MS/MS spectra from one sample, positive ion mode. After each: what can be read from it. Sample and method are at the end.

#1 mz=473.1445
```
79.055/3 = C6H7+
81.070/4 = C6H9+
93.070/5 = C7H9+
95.049/4 = C6H7O+
95.086/5 = C7H11+
107.086/6 = C8H11+
109.065/3 = C7H9O+
109.102/5 = C8H13+
119.086/4 = C9H11+
121.101/6 = C9H13+
123.081/3 = C8H11O+
131.086/3 = C10H11+
133.101/5 = C10H13+
135.081/4 = C9H11O+
145.101/5 = C11H13+
149.024/63 = C8H5O3+
149.096/3
157.101/3 = C12H13+
161.096/3 = C11H13O+
171.117/3
175.039/3 = C10H7O3+
189.091/3 = C12H13O2+
193.050/43 = C10H9O4+
341.067/6 = C18H13O7+
385.093/15 = C20H17O8+ (C4H8O2 lost)
403.103/31 = C20H19O9+ (C4H6O lost)
429.119/70 = C22H21O9+ (C2H4O lost)
473.146/100 = precursor
```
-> Likely formula C24H24O10 ([M+H]+, ion C24H25O10+). (p = 0.77). It comes off at 576 s.
Ranked candidates for C24H24O10 [M+H]+: O=C1OCCOCCOC(=O)c2ccc(cc2)C(=O)OCCOCCOC(=O)c2ccc1cc2 0.44 | O=C1OCCOCCOC(=O)c2cccc(c2)C(=O)OCCOCCOC(=O)c2cccc1c2 0.10 | O=C1OCCOCCOC(=O)c2ccccc2C(=O)OCCOCCOC(=O)c2ccccc21 0.05 | not listed 0.41

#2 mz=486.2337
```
81.070/2
83.086/6 = C6H11+
87.044/13 = C4H7O2+
117.055/100 = C5H9O3+
133.029/3
149.023/15 = C8H5O3+
163.039/35 = C9H7O3+
193.050/23 = C10H9O4+
207.065/9 = C11H11O4+
235.060/20 = C12H11O5+
253.071/35 = C12H13O6+
265.071/16 = C13H13O6+
279.087/54 = C14H15O6+
283.081/66 = C13H15O7+
309.097/15 = C15H17O7+
369.118/27 = C17H21O9+
```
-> Tentative composition C23H36NO10+. (p = 0.87). It comes off at 586 s.

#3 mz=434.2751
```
81.070/41 = C6H9+
83.050/25 = C5H7O+
85.065/32 = C5H9O+
93.070/42 = C7H9+
95.086/43 = C7H11+
105.070/33 = C8H9+
107.086/45 = C8H11+
109.065/28 = C7H9O+
109.102/42 = C8H13+
111.044/47 = C6H7O2+
115.076/34 = C6H11O2+
119.086/40 = C9H11+
121.102/24 = C9H13+
123.080/31 = C8H11O+
129.055/28 = C6H9O3+
133.101/40 = C10H13+
135.081/30 = C9H11O+
143.071/24 = C7H11O3+
145.101/33 = C11H13+
149.097/29 = C10H13O+
163.076/23 = C10H11O2+
177.092/23 = C11H13O2+
187.097/42 = C9H15O4+
229.143/100 = C12H21O4+
339.196/26
353.211/26
371.223/28
399.204/34
```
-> Tentative composition C21H40NO8+. (p = 0.57). It comes off at 595 s.

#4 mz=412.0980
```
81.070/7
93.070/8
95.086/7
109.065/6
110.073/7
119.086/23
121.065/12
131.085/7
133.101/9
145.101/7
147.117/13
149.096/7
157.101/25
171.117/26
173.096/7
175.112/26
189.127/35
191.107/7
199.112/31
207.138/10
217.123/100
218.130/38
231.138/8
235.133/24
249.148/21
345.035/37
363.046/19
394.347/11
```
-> Small ions: 171.117 C13H15+, 157.101 C12H13+, 149.096 C10H13O+, 147.117 C11H15+, 145.101 C11H13+, 133.101 C10H13+, 131.085 C10H11+, 121.065 C8H9O+, 119.086 C9H11+, 109.065 C7H9O+, 95.086 C7H11+, 93.070 C7H9+, 81.070 C6H9+. Formula: undetermined. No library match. It comes off at 607 s.

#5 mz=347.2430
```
81.070/10 = C6H9+
83.049/20 = C5H7O+
93.070/8 = C7H9+
95.086/12 = C7H11+
101.060/77 = C5H9O2+
105.070/6 = C8H9+
107.086/9 = C8H11+
109.101/11 = C8H13+
111.044/100 = C6H7O2+
119.086/8 = C9H11+
121.102/9 = C9H13+
129.055/93 = C6H9O3+
133.101/8 = C10H13+
145.101/8 = C11H13+
147.065/66 = C6H11O4+
147.117/6 = C11H15+
155.071/40 = C8H11O3+
161.096/6 = C11H13O+
173.081/59 = C8H13O4+
201.112/17 = C10H17O4+
217.107/73 = C10H17O5+
235.071/13
238.217/8
270.243/43
285.207/7 = C16H29O4+ (C2H6O2 lost)
315.159/7
315.197/8
329.211/8
```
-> Tentatively 6-O-[2-(2-hydroxyethoxy)ethyl] 1-O-octyl hexanedioate, CCCCCCCCOC(=O)CCCCC(=O)OCCOCCO or a related isomer (C18H34O6, [M+H]+). Likely class: Fatty Acyls. (p = 0.51). It comes off at 612 s.
Ranked candidates for C18H34O6 [M+H]+: 6-O-[2-(2-hydroxyethoxy)ethyl] 1-O-octyl hexanedioate, CCCCCCCCOC(=O)CCCCC(=O)OCCOCCO 0.27 | not listed 0.73

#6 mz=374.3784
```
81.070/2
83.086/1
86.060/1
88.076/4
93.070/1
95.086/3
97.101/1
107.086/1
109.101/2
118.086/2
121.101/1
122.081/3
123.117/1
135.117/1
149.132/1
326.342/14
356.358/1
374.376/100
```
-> Small ions: 135.117 C10H15+, 123.117 C9H15+, 122.081 C4H12NO3+, 121.101 C9H13+, 118.086 C5H12NO2+, 109.101 C8H13+, 107.086 C8H11+, 95.086 C7H11+, 88.076 C4H10NO+, 83.086 C6H11+, 81.070 C6H9+. Formula: undetermined. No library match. It comes off at 616 s.

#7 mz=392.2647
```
81.070/6 = C6H9+
83.049/11 = C5H7O+
83.086/5 = C6H11+
93.070/5 = C7H9+
95.086/6 = C7H11+
101.060/52 = C5H9O2+
103.039/16 = C4H7O3+
109.101/7 = C8H13+
111.044/77 = C6H7O2+
115.075/6 = C6H11O2+
117.055/100 = C5H9O3+
129.018/9 = C5H5O4+
129.055/74 = C6H9O3+
135.065/16 = C5H11O4+
143.070/8 = C7H11O3+
147.065/53 = C6H11O4+
149.024/11 = C8H5O3+
150.027/5
155.071/7 = C8H11O3+
161.081/7 = C7H13O4+
171.138/6 = C10H19O2+
173.081/7 = C8H13O4+
185.081/5 = C9H13O4+
227.091/6
263.113/6 = C11H19O7+
315.195/5
319.209/7
375.077/11
```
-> Tentative composition C19H38NO7+. (p = 0.59). It comes off at 637 s.

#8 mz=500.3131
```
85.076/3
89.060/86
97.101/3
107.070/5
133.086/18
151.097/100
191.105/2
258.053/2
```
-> Small ions: 151.097 C6H15O4+, 133.086 C6H13O3+, 89.060 C4H9O2+. Often a marker: 133.086 (polyethylene glycol unit), 89.060 (polyethylene glycol unit); isomers are possible. Formula: undetermined. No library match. It comes off at 715 s.

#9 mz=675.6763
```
79.055/4
81.070/17 = C6H9+
83.086/22 = C6H11+
85.101/7 = C6H13+
93.070/8 = C7H9+
95.086/22 = C7H11+
97.065/6 = C6H9O+
97.101/26 = C7H13+
100.076/8 = C5H10NO+
107.086/6 = C8H11+
109.101/13 = C8H13+
111.081/7 = C7H11O+
111.117/13 = C8H15+
114.091/11 = C6H12NO+
121.101/11 = C9H13+
123.117/7 = C9H15+
125.096/5 = C8H13O+
128.107/4 = C7H14NO+
135.117/17 = C10H15+
137.132/4 = C10H17+
139.112/5 = C9H15O+
149.132/10 = C11H17+
163.149/4 = C12H19+
177.164/6 = C13H21+
198.185/4 = C12H24NO+
303.305/18 = C22H39+
321.315/31 = C22H41O+
338.342/100 = C22H44NO+
```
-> Tentative composition C44H87N2O2+. (p = 0.57). It comes off at 746 s.

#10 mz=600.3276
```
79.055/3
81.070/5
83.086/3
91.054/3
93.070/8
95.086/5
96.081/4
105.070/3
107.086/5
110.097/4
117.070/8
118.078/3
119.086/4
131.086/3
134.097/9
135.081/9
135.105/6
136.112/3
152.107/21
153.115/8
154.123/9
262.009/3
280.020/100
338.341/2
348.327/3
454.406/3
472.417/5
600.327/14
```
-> Small ions: 154.123 C9H16NO+, 152.107 C9H14NO+, 135.081 C9H11O+, 134.097 C9H12N+, 117.070 C9H9+, 107.086 C8H11+, 93.070 C7H9+, 81.070 C6H9+. Ranked ion formulas (unconfirmed): C32H46N3O8+ (96% of fragment height). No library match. It comes off at 776 s.

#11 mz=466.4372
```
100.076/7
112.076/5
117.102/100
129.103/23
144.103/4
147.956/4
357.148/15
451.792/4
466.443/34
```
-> Ranked ion formulas (unconfirmed): C28H56N3O2+ (73% of fragment height). The first would be C28H55N3O2 as [M+H]+. If C28H56N3O2+: fragment formulas: 144.103 C7H14NO2+, 129.103 C6H13N2O+, 117.102 C5H13N2O+, 112.076 C6H10NO+, 100.076 C5H10NO+. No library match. It comes off at 778 s.

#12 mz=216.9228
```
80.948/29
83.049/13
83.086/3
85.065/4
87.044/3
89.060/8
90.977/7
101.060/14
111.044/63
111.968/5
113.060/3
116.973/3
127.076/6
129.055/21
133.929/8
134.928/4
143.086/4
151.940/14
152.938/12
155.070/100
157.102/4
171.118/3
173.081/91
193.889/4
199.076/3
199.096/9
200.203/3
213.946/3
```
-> Formula: undetermined. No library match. It comes off at 786 s.

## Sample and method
Source given for the study: environmental samples
Mass spectrometer: Q Exactive
Study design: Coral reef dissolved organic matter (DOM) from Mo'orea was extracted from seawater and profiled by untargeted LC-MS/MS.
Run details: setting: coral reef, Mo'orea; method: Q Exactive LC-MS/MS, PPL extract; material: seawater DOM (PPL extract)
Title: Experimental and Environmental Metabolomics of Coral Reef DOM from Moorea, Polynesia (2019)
